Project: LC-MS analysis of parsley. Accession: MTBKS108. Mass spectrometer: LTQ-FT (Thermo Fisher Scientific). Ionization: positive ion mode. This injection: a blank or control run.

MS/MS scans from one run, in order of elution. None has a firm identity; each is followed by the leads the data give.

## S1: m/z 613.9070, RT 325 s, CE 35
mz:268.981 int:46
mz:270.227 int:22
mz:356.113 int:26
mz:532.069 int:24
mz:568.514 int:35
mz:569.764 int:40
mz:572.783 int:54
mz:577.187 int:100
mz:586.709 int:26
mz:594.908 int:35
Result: Likely inorganic or metal-containing ion. Confidence 0.65. The spectrum may be mixed.

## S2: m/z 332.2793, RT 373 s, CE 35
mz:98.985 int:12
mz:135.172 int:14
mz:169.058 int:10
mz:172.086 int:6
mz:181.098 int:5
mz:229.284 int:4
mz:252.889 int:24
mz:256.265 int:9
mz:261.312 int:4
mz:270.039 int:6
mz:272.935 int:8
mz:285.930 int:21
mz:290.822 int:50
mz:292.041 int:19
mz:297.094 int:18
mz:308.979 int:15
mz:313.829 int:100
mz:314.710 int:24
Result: Tentative composition C18H38NO4+. Much of the strong signal is not assigned to this ion.

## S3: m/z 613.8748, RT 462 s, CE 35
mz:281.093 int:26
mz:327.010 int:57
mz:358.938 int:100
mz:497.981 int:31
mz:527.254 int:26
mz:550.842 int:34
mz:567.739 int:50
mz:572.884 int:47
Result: Likely inorganic or metal-containing ion. Confidence 0.65. The spectrum may be mixed.

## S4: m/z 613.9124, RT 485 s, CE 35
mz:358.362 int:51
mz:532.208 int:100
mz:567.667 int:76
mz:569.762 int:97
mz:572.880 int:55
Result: Likely inorganic or metal-containing ion. Confidence 0.65. The spectrum may be mixed.

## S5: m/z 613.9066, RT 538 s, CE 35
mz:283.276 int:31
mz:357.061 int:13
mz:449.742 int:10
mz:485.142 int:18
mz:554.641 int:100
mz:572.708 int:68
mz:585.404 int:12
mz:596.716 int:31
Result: Likely inorganic or metal-containing ion. Confidence 0.65. The spectrum may be mixed.

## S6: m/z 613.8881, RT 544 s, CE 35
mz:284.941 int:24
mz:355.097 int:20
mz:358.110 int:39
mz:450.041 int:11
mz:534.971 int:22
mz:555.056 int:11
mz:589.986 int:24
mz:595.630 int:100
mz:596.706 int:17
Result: Likely inorganic or metal-containing ion. Confidence 0.65. The spectrum may be mixed.

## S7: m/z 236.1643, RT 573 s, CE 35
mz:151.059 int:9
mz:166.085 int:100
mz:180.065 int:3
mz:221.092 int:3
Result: Tentative composition C14H22NO2+.

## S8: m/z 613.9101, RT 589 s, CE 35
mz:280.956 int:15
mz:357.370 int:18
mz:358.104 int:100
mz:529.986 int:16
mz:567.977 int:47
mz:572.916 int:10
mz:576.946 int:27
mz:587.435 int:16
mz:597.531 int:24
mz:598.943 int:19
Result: Likely inorganic or metal-containing ion. Confidence 0.65. The spectrum may be mixed.

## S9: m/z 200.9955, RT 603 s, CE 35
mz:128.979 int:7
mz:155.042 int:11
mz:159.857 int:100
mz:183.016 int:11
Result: Likely inorganic or metal-containing ion. Confidence 0.65.

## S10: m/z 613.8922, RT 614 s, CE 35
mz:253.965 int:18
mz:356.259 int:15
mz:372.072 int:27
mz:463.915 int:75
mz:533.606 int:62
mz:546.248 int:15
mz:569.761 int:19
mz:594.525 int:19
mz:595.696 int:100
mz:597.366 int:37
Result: Likely inorganic or metal-containing ion. Confidence 0.65. The spectrum may be mixed.

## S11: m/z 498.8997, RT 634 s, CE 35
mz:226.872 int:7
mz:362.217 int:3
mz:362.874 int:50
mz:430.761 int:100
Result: Likely inorganic or metal-containing ion. Confidence 0.65.

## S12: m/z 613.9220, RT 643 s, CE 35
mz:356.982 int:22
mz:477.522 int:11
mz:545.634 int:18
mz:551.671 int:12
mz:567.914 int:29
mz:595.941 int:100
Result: Likely inorganic or metal-containing ion. Confidence 0.65. The spectrum may be mixed.

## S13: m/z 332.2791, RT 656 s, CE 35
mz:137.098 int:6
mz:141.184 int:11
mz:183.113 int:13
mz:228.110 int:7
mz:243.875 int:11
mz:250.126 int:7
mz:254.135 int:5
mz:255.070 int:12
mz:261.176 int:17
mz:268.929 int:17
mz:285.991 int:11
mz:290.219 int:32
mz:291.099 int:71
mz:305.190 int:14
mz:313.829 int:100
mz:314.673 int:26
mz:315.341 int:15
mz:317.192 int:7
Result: Tentative composition C18H38NO4+. Much of the strong signal is not assigned to this ion.

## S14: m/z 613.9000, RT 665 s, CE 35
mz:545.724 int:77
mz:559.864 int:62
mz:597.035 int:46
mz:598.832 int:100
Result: Likely inorganic or metal-containing ion. Confidence 0.65. The spectrum may be mixed.

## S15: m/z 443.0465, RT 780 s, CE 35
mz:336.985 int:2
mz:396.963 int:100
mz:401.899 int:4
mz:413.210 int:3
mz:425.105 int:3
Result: Likely inorganic or metal-containing ion. Confidence 0.65.
